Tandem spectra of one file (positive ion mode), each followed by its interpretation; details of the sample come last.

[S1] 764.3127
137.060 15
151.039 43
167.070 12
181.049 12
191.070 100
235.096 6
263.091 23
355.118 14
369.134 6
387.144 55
[M+NH4]+ of C37H46O16; a weak lead is COc1cc(C2OC(c3cc(OC)c(OC(CO)C(O)c4ccc(OC5OC(CO)C(O)C(O)C5O)c(OC)c4)c(OC)c3)C3COCC23)ccc1O or something close to it. (p = 0.52). Elutes at 5.1 min.
Annotated peaks: 137.060 = C8H9O2+; 151.039 = C8H7O3+; 167.070 = C9H11O3+; 181.049 = C9H9O4+; 191.070 = C11H11O3+; 235.096 = C13H15O4+; 263.091 = C14H15O5+; 355.118 = C20H19O6+; 369.134 = C21H21O6+; 387.144 = C21H23O7+

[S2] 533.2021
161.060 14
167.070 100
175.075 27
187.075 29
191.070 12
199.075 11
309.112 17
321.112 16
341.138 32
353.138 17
[M+H-H2O]+ of C27H34O12; a weak lead is COc1cc(C2Oc3c(OC)cc(C=CCO)cc3C2COC2OC(CO)C(O)C(O)C2O)cc(OC)c1O or something close to it. (p = 0.51). Elutes at 4.4 min.
Annotated peaks: 161.060 = C10H9O2+; 167.070 = C9H11O3+; 175.075 = C11H11O2+; 187.075 = C12H11O2+; 191.070 = C11H11O3+; 199.075 = C13H11O2+; 309.112 = C19H17O4+; 321.112 = C20H17O4+; 341.138 = C20H21O5+ (loss of C7H12O6); 353.138 = C21H21O5+ (loss of C6H12O6)

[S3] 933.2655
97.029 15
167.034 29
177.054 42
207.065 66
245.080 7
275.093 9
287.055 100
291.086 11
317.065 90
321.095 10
[M]+ of C43H49O23; a weak lead is Petunidin-3-coumaroyl rutinoside-5-glucoside, COc1cc(-c2[o+]c3cc(O)cc(OC4OC(CO)C(O)C(O)C4O)c3cc2OC2OC(COC3OC(C)C(OC(=O)C=Cc4ccc(O)cc4)C(O)C3O)C(O)C(O)C2O)cc(O)c1O or something close to it. (p = 0.61). Elutes at 4.9 min.
Annotated peaks: 97.029 = C5H5O2+; 167.034 = C8H7O4+; 177.054 = C10H9O3+; 207.065 = C11H11O4+; 245.080 = C14H13O4+; 275.093 = C15H15O5+; 287.055 = C15H11O6+; 291.086 = C15H15O6+; 317.065 = C16H13O7+

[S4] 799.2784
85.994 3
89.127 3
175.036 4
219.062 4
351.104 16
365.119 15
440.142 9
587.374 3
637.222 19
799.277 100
C38H48NaO17+; most likely C38H48O17 as [M+Na]+. No structure assigned. (p = 0.95). Elutes at 5.0 min.
Annotated peaks: 175.036 = C8H8NaO3+; 219.062 = C10H12NaO4+; 351.104 = C15H20NaO8+; 365.119 = C25H17O3+; 440.142 = C22H25NaO8+•; 799.277 = C38H48NaO17+ (precursor)
Ranked candidates for C38H48O17 [M+Na]+: 13% COc1cc(C(O)C(CO)Oc2c(OC)cc(C3OCC4C(c5cc(OC)c(O)c(OC)c5)OCC34)cc2OC)ccc1OC1OC(CO)C(O)C(O)C1O (in silico); 5% COc1cc(C(O)C(CO)Oc2c(OC)cc(C3OC(c4cc(OC)c(O)c(OC)c4)C4COCC34)cc2OC)ccc1OC1OC(CO)C(O)C(O)C1O; 82% none of these

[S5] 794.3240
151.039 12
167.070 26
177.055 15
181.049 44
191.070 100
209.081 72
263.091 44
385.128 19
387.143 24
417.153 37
[M+NH4]+ of C38H48O17; a weak lead is COc1cc(C(O)C(CO)Oc2c(OC)cc(C3OC(c4cc(OC)c(O)c(OC)c4)C4COCC34)cc2OC)ccc1OC1OC(CO)C(O)C(O)C1O or something close to it. (p = 0.52). Elutes at 5.1 min.
Annotated peaks: 151.039 = C8H7O3+; 167.070 = C9H11O3+; 177.055 = C10H9O3+; 181.049 = C9H9O4+; 191.070 = C11H11O3+; 209.081 = C11H13O4+; 263.091 = C14H15O5+; 385.128 = C21H21O7+; 387.143 = C21H23O7+; 417.153 = C22H25O8+

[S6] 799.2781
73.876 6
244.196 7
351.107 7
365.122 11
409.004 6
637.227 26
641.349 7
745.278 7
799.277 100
C38H48NaO17+; most likely C38H48O17 as [M+Na]+. No structure assigned. This scan alone may not settle the call. (p = 0.90). Elutes at 5.0 min.
Annotated peaks: 409.004 = C16H9O13+; 637.227 = C32H38NaO12+ (loss of C6H10O5); 799.277 = C38H48NaO17+ (precursor)
Ranked candidates for C38H48O17 [M+Na]+: 10% COc1cc(C(O)C(CO)Oc2c(OC)cc(C3OCC4C(c5cc(OC)c(O)c(OC)c5)OCC34)cc2OC)ccc1OC1OC(CO)C(O)C(O)C1O (in silico); 4% COc1cc(C(O)C(CO)Oc2c(OC)cc(C3OC(c4cc(OC)c(O)c(OC)c4)C4COCC34)cc2OC)ccc1OC1OC(CO)C(O)C(O)C1O; 86% none of these

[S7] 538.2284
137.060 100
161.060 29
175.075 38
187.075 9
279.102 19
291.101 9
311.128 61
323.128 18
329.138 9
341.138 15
[M+NH4]+ of C26H32O11; a weak lead is COc1cc(C2Oc3c(OC)cc(C=CCO)cc3C2COC2OC(CO)C(O)C(O)C2O)ccc1O or something close to it. (p = 0.51). Elutes at 4.4 min.
Annotated peaks: 137.060 = C8H9O2+; 161.060 = C10H9O2+; 175.075 = C11H11O2+; 187.075 = C12H11O2+; 279.102 = C18H15O3+; 291.101 = C19H15O3+; 311.128 = C19H19O4+; 329.138 = C19H21O5+; 341.138 = C20H21O5+ (loss of C6H15NO6)
Ranked candidates for C26H32O11 [M+NH4]+: 30% Dehydrodiconiferyl alcohol 4-O-beta-D-glucopyranoside, COc1cc(C2Oc3c(OC)cc(C=CCO)cc3C2CO)ccc1OC1OC(CO)C(O)C(O)C1O; 5% COc1cc(C2Oc3c(OC)cc(C=CCO)cc3C2COC2OC(CO)C(O)C(O)C2O)ccc1O; 5% COc1cc(C2Oc3c(OC)cc(C=CCOC4OC(CO)C(O)C(O)C4O)cc3C2CO)ccc1O; 60% none of these

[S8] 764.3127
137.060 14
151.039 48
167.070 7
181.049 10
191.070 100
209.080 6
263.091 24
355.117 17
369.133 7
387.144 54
[M+NH4]+ of C37H46O16; a weak lead is COc1cc(C2OC(c3cc(OC)c(OC(CO)C(O)c4ccc(OC5OC(CO)C(O)C(O)C5O)c(OC)c4)c(OC)c3)C3COCC23)ccc1O or something close to it. (p = 0.52). Elutes at 5.0 min.
Annotated peaks: 137.060 = C8H9O2+; 151.039 = C8H7O3+; 167.070 = C9H11O3+; 181.049 = C9H9O4+; 191.070 = C11H11O3+; 209.080 = C11H13O4+; 263.091 = C14H15O5+; 355.117 = C20H19O6+; 369.133 = C21H21O6+; 387.144 = C21H23O7+

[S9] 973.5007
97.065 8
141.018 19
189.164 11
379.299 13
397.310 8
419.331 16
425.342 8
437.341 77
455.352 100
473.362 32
[M+H]+ of C48H76O20; a weak lead is CC1(C)CCC2(C(=O)OC3OC(CO)C(O)C(O)C3O)CCC3(C)C(=CCC4C5(C)CCC(OC6OC(C(=O)O)C(O)C(O)C6OC6OC(CO)C(O)C(O)C6O)C(C)(CO)C5CCC43C)C2C1 or something close to it. (p = 0.51). Elutes at 5.1 min.
Annotated peaks: 97.065 = C6H9O+; 141.018 = C6H5O4+; 189.164 = C14H21+; 379.299 = C27H39O+; 397.310 = C27H41O2+; 419.331 = C30H43O+; 425.342 = C29H45O2+; 437.341 = C30H45O2+; 455.352 = C30H47O3+; 473.362 = C30H49O4+

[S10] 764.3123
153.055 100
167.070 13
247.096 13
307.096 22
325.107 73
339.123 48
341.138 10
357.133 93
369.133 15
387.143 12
[M+NH4]+ of C37H46O16; a weak lead is COc1cc(C(O)C(CO)Oc2c(OC)cc(C3Oc4c(OC)cc(C=CCO)cc4C3COC3OC(CO)C(O)C(O)C3O)cc2OC)ccc1O or something close to it. (p = 0.50). Elutes at 4.9 min.
Annotated peaks: 153.055 = C8H9O3+; 167.070 = C9H11O3+; 247.096 = C14H15O4+; 307.096 = C19H15O4+; 325.107 = C19H17O5+; 339.123 = C20H19O5+; 341.138 = C20H21O5+; 357.133 = C20H21O6+; 369.133 = C21H21O6+; 387.143 = C21H23O7+
Ranked candidates for C37H46O16 [M+NH4]+: 13% COc1cc(C(O)C(CO)Oc2c(OC)cc(C3Oc4c(OC)cc(C=CCO)cc4C3COC3OC(CO)C(O)C(O)C3O)cc2OC)ccc1O; 3% COc1cc(C(O)C(CO)Oc2c(OC)cc(C3Oc4c(OC)cc(C=CCO)cc4C3CO)cc2OC)ccc1OC1OC(CO)C(O)C(O)C1O (in silico); 84% none of these

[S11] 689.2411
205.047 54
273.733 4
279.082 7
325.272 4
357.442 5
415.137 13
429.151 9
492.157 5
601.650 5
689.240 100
C32H42NaO15+; most likely C32H42O15 as [M+Na]+. No structure assigned. (p = 0.77). Elutes at 4.3 min.
Annotated peaks: 205.047 = C9H10NaO4+; 429.151 = C21H26NaO8+; 689.240 = C32H42NaO15+ (precursor)
Ranked candidates for C32H42O15 [M+Na]+: 13% COc1cc(C(O)C(CO)Oc2c(OC)cc(C(O)C(CO)Oc3c(OC)cc(C(O)C(O)CO)cc3OC)cc2OC)ccc1O (in silico); 87% none of these

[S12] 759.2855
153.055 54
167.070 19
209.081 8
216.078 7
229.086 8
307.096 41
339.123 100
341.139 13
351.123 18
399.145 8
Best ion formula, uncertain: C38H47O16+. (p = 0.81). Elutes at 4.8 min.
Annotated peaks: 153.055 = C8H9O3+; 167.070 = C9H11O3+; 209.081 = C11H13O4+; 229.086 = C14H13O3+; 307.096 = C19H15O4+; 339.123 = C20H19O5+; 341.139 = C20H21O5+; 351.123 = C21H19O5+; 399.145 = C22H23O7+

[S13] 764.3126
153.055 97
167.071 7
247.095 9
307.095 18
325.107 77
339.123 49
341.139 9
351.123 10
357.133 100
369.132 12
[M+NH4]+ of C37H46O16; a weak lead is COc1cc(C(O)C(CO)Oc2c(OC)cc(C3Oc4c(OC)cc(C=CCO)cc4C3COC3OC(CO)C(O)C(O)C3O)cc2OC)ccc1O or something close to it. (p = 0.50). Elutes at 4.7 min.
Annotated peaks: 153.055 = C8H9O3+; 167.071 = C9H11O3+; 247.095 = C14H15O4+; 307.095 = C19H15O4+; 325.107 = C19H17O5+; 339.123 = C20H19O5+; 341.139 = C20H21O5+; 351.123 = C21H19O5+; 357.133 = C20H21O6+; 369.132 = C21H21O6+
Ranked candidates for C37H46O16 [M+NH4]+: 13% COc1cc(C(O)C(CO)Oc2c(OC)cc(C3Oc4c(OC)cc(C=CCO)cc4C3COC3OC(CO)C(O)C(O)C3O)cc2OC)ccc1O; 3% COc1cc(C(O)C(CO)Oc2c(OC)cc(C3Oc4c(OC)cc(C=CCO)cc4C3CO)cc2OC)ccc1OC1OC(CO)C(O)C(O)C1O (in silico); 84% none of these

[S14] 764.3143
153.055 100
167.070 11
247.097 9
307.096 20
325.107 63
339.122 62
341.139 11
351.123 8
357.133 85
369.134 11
[M+NH4]+ of C37H46O16; a weak lead is COc1cc(C(O)C(CO)Oc2c(OC)cc(C3Oc4c(OC)cc(C=CCO)cc4C3COC3OC(CO)C(O)C(O)C3O)cc2OC)ccc1O or something close to it. (p = 0.50). Elutes at 4.8 min.
Annotated peaks: 153.055 = C8H9O3+; 167.070 = C9H11O3+; 247.097 = C14H15O4+; 307.096 = C19H15O4+; 325.107 = C19H17O5+; 339.122 = C20H19O5+; 341.139 = C20H21O5+; 351.123 = C21H19O5+; 357.133 = C20H21O6+; 369.134 = C21H21O6+
Ranked candidates for C37H46O16 [M+NH4]+: 13% COc1cc(C(O)C(CO)Oc2c(OC)cc(C3Oc4c(OC)cc(C=CCO)cc4C3COC3OC(CO)C(O)C(O)C3O)cc2OC)ccc1O; 3% COc1cc(C(O)C(CO)Oc2c(OC)cc(C3Oc4c(OC)cc(C=CCO)cc4C3CO)cc2OC)ccc1OC1OC(CO)C(O)C(O)C1O (in silico); 84% none of these

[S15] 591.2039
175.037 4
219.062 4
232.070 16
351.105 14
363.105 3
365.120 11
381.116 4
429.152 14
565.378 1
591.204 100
[M+Na]+ of C27H36O13; a weak lead is Citrusin B, COc1cc(C(O)C(CO)Oc2c(OC)cc(C=CCO)cc2OC)ccc1OC1OC(CO)C(O)C(O)C1O or something close to it. Class: Lignan glycosides. (p = 0.61). Elutes at 4.3 min.
Annotated peaks: 175.037 = C8H8NaO3+; 219.062 = C10H12NaO4+; 232.070 = C11H13NaO4+•; 351.105 = C15H20NaO8+; 363.105 = C16H20NaO8+; 365.120 = C16H22NaO8+; 381.116 = C16H22NaO9+; 429.152 = C21H26NaO8+ (loss of C6H10O5); 591.204 = C27H36NaO13+ (precursor)
Ranked candidates for C27H36O13 [M+Na]+: 61% Citrusin B, COc1cc(C(O)C(CO)Oc2c(OC)cc(C=CCO)cc2OC)ccc1OC1OC(CO)C(O)C(O)C1O; 39% none of these

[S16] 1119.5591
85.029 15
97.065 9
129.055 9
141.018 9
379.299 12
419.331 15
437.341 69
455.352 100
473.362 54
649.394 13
[M+H]+ of C54H86O24; a weak lead is CC1OC(OC2C(OC3C(OC4CCC5(C)C(CCC6(C)C5CC=C5C7CC(C)(COC8OC(CO)C(O)C(O)C8O)CC(=O)C7(C)CCC56C)C4(C)CO)OC(C(=O)O)C(O)C3O)OC(CO)C(O)C2O)C(O)C(O)C1O or something close to it. Class: Prenol lipids. (p = 0.51). Elutes at 4.9 min.
Annotated peaks: 85.029 = C4H5O2+; 97.065 = C6H9O+; 129.055 = C6H9O3+; 141.018 = C6H5O4+; 379.299 = C27H39O+; 419.331 = C30H43O+; 437.341 = C30H45O2+; 455.352 = C30H47O3+; 473.362 = C30H49O4+; 649.394 = C36H57O10+
Ranked candidates for C54H86O24 [M+H]+: 11% CC1OC(OC2C(OC3C(OC4CCC5(C)C(CCC6(C)C5CC=C5C7CC(C)(COC8OC(CO)C(O)C(O)C8O)CC(=O)C7(C)CCC56C)C4(C)CO)OC(C(=O)O)C(O)C3O)OC(CO)C(O)C2O)C(O)C(O)C1O; 89% none of these

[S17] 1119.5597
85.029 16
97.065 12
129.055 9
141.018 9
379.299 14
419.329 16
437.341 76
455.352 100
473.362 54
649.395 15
[M+H]+ of C54H86O24; a weak lead is CC1OC(OC2C(OC3C(OC4CCC5(C)C(CCC6(C)C5CC=C5C7CC(C)(COC8OC(CO)C(O)C(O)C8O)CC(=O)C7(C)CCC56C)C4(C)CO)OC(C(=O)O)C(O)C3O)OC(CO)C(O)C2O)C(O)C(O)C1O or something close to it. (p = 0.51). Elutes at 4.9 min.
Annotated peaks: 85.029 = C4H5O2+; 97.065 = C6H9O+; 129.055 = C6H9O3+; 141.018 = C6H5O4+; 379.299 = C27H39O+; 419.329 = C30H43O+; 437.341 = C30H45O2+; 455.352 = C30H47O3+; 473.362 = C30H49O4+; 649.395 = C36H57O10+
Ranked candidates for C54H86O24 [M+H]+: 11% CC1OC(OC2C(OC3C(OC4CCC5(C)C(CCC6(C)C5CC=C5C7CC(C)(COC8OC(CO)C(O)C(O)C8O)CC(=O)C7(C)CCC56C)C4(C)CO)OC(C(=O)O)C(O)C3O)OC(CO)C(O)C2O)C(O)C(O)C1O; 89% none of these

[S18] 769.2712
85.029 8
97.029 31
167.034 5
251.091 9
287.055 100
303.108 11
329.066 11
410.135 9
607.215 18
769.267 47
C37H46NaO16+; most likely C37H46O16 as [M+Na]+. No structure assigned. This scan alone may not settle the call. (p = 0.76). Elutes at 4.7 min.
Annotated peaks: 85.029 = C4H5O2+; 97.029 = C5H5O2+; 167.034 = C8H7O4+; 251.091 = C13H15O5+; 287.055 = C15H11O6+; 303.108 = C13H19O8+; 329.066 = C17H13O7+; 607.215 = C31H36NaO11+ (loss of C6H10O5); 769.267 = C37H46NaO16+ (precursor)

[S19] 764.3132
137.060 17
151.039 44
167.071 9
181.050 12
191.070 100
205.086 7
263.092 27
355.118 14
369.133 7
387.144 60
[M+NH4]+ of C37H46O16; a weak lead is COc1cc(C2OC(c3cc(OC)c(OC(CO)C(O)c4ccc(OC5OC(CO)C(O)C(O)C5O)c(OC)c4)c(OC)c3)C3COCC23)ccc1O or something close to it. (p = 0.52). Elutes at 5.0 min.
Annotated peaks: 137.060 = C8H9O2+; 151.039 = C8H7O3+; 167.071 = C9H11O3+; 181.050 = C9H9O4+; 191.070 = C11H11O3+; 205.086 = C12H13O3+; 263.092 = C14H15O5+; 355.118 = C20H19O6+; 369.133 = C21H21O6+; 387.144 = C21H23O7+

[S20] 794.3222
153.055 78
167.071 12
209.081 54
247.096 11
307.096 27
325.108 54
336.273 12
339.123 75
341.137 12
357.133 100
[M+NH4]+ of C38H48O17; a weak lead is COc1cc(C(O)C(CO)Oc2c(OC)cc(C3OC(c4cc(OC)c(O)c(OC)c4)C4COCC34)cc2OC)ccc1OC1OC(CO)C(O)C(O)C1O or something close to it. (p = 0.51). Elutes at 4.8 min.
Annotated peaks: 153.055 = C8H9O3+; 167.071 = C9H11O3+; 209.081 = C11H13O4+; 247.096 = C14H15O4+; 307.096 = C19H15O4+; 325.108 = C19H17O5+; 336.273 = C17H38NO5+; 339.123 = C20H19O5+; 341.137 = C20H21O5+; 357.133 = C20H21O6+

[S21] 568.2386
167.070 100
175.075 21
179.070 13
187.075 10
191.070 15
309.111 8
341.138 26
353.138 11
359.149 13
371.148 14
[M+NH4]+ of C27H34O12; a weak lead is Scorzonoside, COc1cc(C2Oc3c(OC)cc(C=CCO)cc3C2CO)cc(OC)c1OC1OC(CO)C(O)C(O)C1O or something close to it. (p = 0.52). Elutes at 4.5 min.
Annotated peaks: 167.070 = C9H11O3+; 175.075 = C11H11O2+; 179.070 = C10H11O3+; 187.075 = C12H11O2+; 191.070 = C11H11O3+; 309.111 = C19H17O4+; 341.138 = C20H21O5+; 359.149 = C20H23O6+; 371.148 = C21H23O6+ (loss of C6H15NO6)
Ranked candidates for C27H34O12 [M+NH4]+: 13% Scorzonoside, COc1cc(C2Oc3c(OC)cc(C=CCO)cc3C2CO)cc(OC)c1OC1OC(CO)C(O)C(O)C1O; 4% COc1cc(C2Oc3c(OC)cc(C=CCO)cc3C2COC2OC(CO)C(O)C(O)C2O)cc(OC)c1O; 83% none of these

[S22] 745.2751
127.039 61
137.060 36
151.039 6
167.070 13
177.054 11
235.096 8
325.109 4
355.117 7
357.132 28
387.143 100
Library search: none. Tentative formulas, best first: C30H49O21+ (score 0.88, explains 94%). If right, neutral C30H48O21, [M+H]+. Under C30H49O21+: assigned ions: 387.143 C21H23O7+, 357.132 C20H21O6+, 355.117 C20H19O6+, 325.109 C19H17O5+, 235.096 C13H15O4+, 177.054 C10H9O3+, 167.070 C9H11O3+, 151.039 C8H7O3+, 137.060 C8H9O2+, 127.039 C6H7O3+. Elutes at 4.6 min.

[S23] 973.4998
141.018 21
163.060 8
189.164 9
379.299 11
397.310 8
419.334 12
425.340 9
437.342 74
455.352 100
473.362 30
[M+H]+ of C48H76O20; a weak lead is CC1(C)CCC2(C(=O)OC3OC(CO)C(O)C(O)C3O)CCC3(C)C(=CCC4C5(C)CCC(OC6OC(C(=O)O)C(O)C(O)C6OC6OC(CO)C(O)C(O)C6O)C(C)(CO)C5CCC43C)C2C1 or something close to it. (p = 0.51). Elutes at 5.0 min.
Annotated peaks: 141.018 = C6H5O4+; 163.060 = C6H11O5+; 189.164 = C14H21+; 379.299 = C27H39O+; 397.310 = C27H41O2+; 425.340 = C29H45O2+; 437.342 = C30H45O2+; 455.352 = C30H47O3+; 473.362 = C30H49O4+

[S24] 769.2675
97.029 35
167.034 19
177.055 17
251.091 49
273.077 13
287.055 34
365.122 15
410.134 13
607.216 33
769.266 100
C37H46NaO16+; most likely C37H46O16 as [M+Na]+. No structure assigned. This scan alone may not settle the call. (p = 0.87). Elutes at 4.7 min.
Annotated peaks: 97.029 = C5H5O2+; 167.034 = C8H7O4+; 177.055 = C10H9O3+; 251.091 = C13H15O5+; 273.077 = C15H13O5+; 287.055 = C15H11O6+; 607.216 = C31H36NaO11+ (loss of C6H10O5); 769.266 = C37H46NaO16+ (precursor)

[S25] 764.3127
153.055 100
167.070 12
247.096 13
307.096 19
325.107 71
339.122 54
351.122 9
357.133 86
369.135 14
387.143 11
[M+NH4]+ of C37H46O16; a weak lead is COc1cc(C(O)C(CO)Oc2c(OC)cc(C3Oc4c(OC)cc(C=CCO)cc4C3COC3OC(CO)C(O)C(O)C3O)cc2OC)ccc1O or something close to it. Class: 2-arylbenzofuran flavonoids. (p = 0.50). Elutes at 4.8 min.
Annotated peaks: 153.055 = C8H9O3+; 167.070 = C9H11O3+; 247.096 = C14H15O4+; 307.096 = C19H15O4+; 325.107 = C19H17O5+; 339.122 = C20H19O5+; 351.122 = C21H19O5+; 357.133 = C20H21O6+; 369.135 = C21H21O6+; 387.143 = C21H23O7+
Ranked candidates for C37H46O16 [M+NH4]+: 13% COc1cc(C(O)C(CO)Oc2c(OC)cc(C3Oc4c(OC)cc(C=CCO)cc4C3COC3OC(CO)C(O)C(O)C3O)cc2OC)ccc1O; 3% COc1cc(C(O)C(CO)Oc2c(OC)cc(C3Oc4c(OC)cc(C=CCO)cc4C3CO)cc2OC)ccc1OC1OC(CO)C(O)C(O)C1O (in silico); 84% none of these

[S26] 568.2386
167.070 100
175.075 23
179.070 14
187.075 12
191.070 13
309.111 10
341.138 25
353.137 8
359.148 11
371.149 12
[M+NH4]+ of C27H34O12; a weak lead is Scorzonoside, COc1cc(C2Oc3c(OC)cc(C=CCO)cc3C2CO)cc(OC)c1OC1OC(CO)C(O)C(O)C1O or something close to it. Class: 2-arylbenzofuran flavonoids. (p = 0.52). Elutes at 4.4 min.
Annotated peaks: 167.070 = C9H11O3+; 175.075 = C11H11O2+; 179.070 = C10H11O3+; 187.075 = C12H11O2+; 191.070 = C11H11O3+; 309.111 = C19H17O4+; 341.138 = C20H21O5+; 359.148 = C20H23O6+; 371.149 = C21H23O6+ (loss of C6H15NO6)
Ranked candidates for C27H34O12 [M+NH4]+: 13% Scorzonoside, COc1cc(C2Oc3c(OC)cc(C=CCO)cc3C2CO)cc(OC)c1OC1OC(CO)C(O)C(O)C1O; 4% COc1cc(C2Oc3c(OC)cc(C=CCO)cc3C2COC2OC(CO)C(O)C(O)C2O)cc(OC)c1O; 83% none of these

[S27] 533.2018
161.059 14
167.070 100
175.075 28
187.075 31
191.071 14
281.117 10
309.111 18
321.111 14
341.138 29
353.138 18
[M+H-H2O]+ of C27H34O12; a weak lead is COc1cc(C2Oc3c(OC)cc(C=CCO)cc3C2COC2OC(CO)C(O)C(O)C2O)cc(OC)c1O or something close to it. (p = 0.51). Elutes at 4.5 min.
Annotated peaks: 161.059 = C10H9O2+; 167.070 = C9H11O3+; 175.075 = C11H11O2+; 187.075 = C12H11O2+; 191.071 = C11H11O3+; 281.117 = C18H17O3+; 309.111 = C19H17O4+; 321.111 = C20H17O4+; 341.138 = C20H21O5+ (loss of C7H12O6); 353.138 = C21H21O5+ (loss of C6H12O6)

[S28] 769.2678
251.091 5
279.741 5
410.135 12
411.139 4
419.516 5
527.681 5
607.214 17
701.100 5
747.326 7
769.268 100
Best ion formula, uncertain: C37H46NaO16+. (p = 0.68). Elutes at 4.9 min.
Annotated peaks: 251.091 = C13H15O5+; 607.214 = C31H36NaO11+ (loss of C6H10O5); 769.268 = C37H46NaO16+ (precursor)

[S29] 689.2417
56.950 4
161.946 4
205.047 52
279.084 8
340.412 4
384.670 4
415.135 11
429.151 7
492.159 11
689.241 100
C32H42NaO15+; most likely C32H42O15 as [M+Na]+. No structure assigned. (p = 0.79). Elutes at 4.4 min.
Annotated peaks: 205.047 = C9H10NaO4+; 279.084 = C12H16NaO6+; 415.135 = C20H24NaO8+; 429.151 = C21H26NaO8+; 492.159 = C22H29NaO11+•; 689.241 = C32H42NaO15+ (precursor)
Ranked candidates for C32H42O15 [M+Na]+: 13% COc1cc(C(O)C(CO)Oc2c(OC)cc(C(O)C(CO)Oc3c(OC)cc(C(O)C(O)CO)cc3OC)cc2OC)ccc1O (in silico); 87% none of these

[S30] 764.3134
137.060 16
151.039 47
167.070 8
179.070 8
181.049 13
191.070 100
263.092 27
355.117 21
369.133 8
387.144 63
[M+NH4]+ of C37H46O16; a weak lead is COc1cc(C2OC(c3cc(OC)c(OC(CO)C(O)c4ccc(OC5OC(CO)C(O)C(O)C5O)c(OC)c4)c(OC)c3)C3COCC23)ccc1O or something close to it. (p = 0.52). Elutes at 5.0 min.
Annotated peaks: 137.060 = C8H9O2+; 151.039 = C8H7O3+; 167.070 = C9H11O3+; 179.070 = C10H11O3+; 181.049 = C9H9O4+; 191.070 = C11H11O3+; 263.092 = C14H15O5+; 355.117 = C20H19O6+; 369.133 = C21H21O6+; 387.144 = C21H23O7+

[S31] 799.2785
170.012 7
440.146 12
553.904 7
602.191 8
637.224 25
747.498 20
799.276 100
C38H48NaO17+; most likely C38H48O17 as [M+Na]+. No structure assigned. This scan alone may not settle the call. (p = 0.90). Elutes at 4.9 min.
Annotated peaks: 637.224 = C32H38NaO12+ (loss of C6H10O5); 799.276 = C38H48NaO17+ (precursor)
Ranked candidates for C38H48O17 [M+Na]+: 6% COc1cc(C2Oc3c(OC)cc(C=CCO)cc3C2CO)cc(OC)c1OC(CO)C(O)c1cc(OC)c(OC2OC(CO)C(O)C(O)C2O)c(OC)c1 (in silico); 5% COc1cc(C2OCC3C(c4cc(OC)c(OC(CO)C(O)c5cc(OC)c(OC6OC(CO)C(O)C(O)C6O)c(OC)c5)c(OC)c4)OCC23)ccc1O (in silico); 89% none of these

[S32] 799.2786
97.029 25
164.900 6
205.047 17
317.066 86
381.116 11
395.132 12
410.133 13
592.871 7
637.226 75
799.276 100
C38H48NaO17+; most likely C38H48O17 as [M+Na]+. No structure assigned. This scan alone may not settle the call. (p = 0.91). Elutes at 4.8 min.
Annotated peaks: 97.029 = C5H5O2+; 205.047 = C9H10NaO4+; 317.066 = C16H13O7+; 381.116 = C16H22NaO9+; 410.133 = C21H23NaO7+•; 637.226 = C32H38NaO12+ (loss of C6H10O5); 799.276 = C38H48NaO17+ (precursor)
Ranked candidates for C38H48O17 [M+Na]+: 6% COc1cc(C2Oc3c(OC)cc(C=CCO)cc3C2CO)cc(OC)c1OC(CO)C(O)c1cc(OC)c(OC2OC(CO)C(O)C(O)C2O)c(OC)c1 (in silico); 5% COc1cc(C2OCC3C(c4cc(OC)c(OC(CO)C(O)c5cc(OC)c(OC6OC(CO)C(O)C(O)C6O)c(OC)c5)c(OC)c4)OCC23)ccc1O (in silico); 89% none of these

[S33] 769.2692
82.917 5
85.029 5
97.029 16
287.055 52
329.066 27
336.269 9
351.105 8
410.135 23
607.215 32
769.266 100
C37H46NaO16+; most likely C37H46O16 as [M+Na]+. No structure assigned. This scan alone may not settle the call. (p = 0.85). Elutes at 4.7 min.
Annotated peaks: 85.029 = C4H5O2+; 97.029 = C5H5O2+; 287.055 = C15H11O6+; 329.066 = C17H13O7+; 351.105 = C15H20NaO8+; 607.215 = C31H36NaO11+ (loss of C6H10O5); 769.266 = C37H46NaO16+ (precursor)

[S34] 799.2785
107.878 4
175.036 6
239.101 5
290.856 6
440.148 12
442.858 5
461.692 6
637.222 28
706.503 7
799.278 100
Composition C38H48NaO17+; not identified further. This scan alone may not settle the call. Elutes at 4.9 min.

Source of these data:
Sample origin: Psorothamnus spinosus
Mass spectrometer: Orbitrap Fusion
Setting: botanical garden, adult live plants
Title: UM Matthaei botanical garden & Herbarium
Keywords: Plant peptides
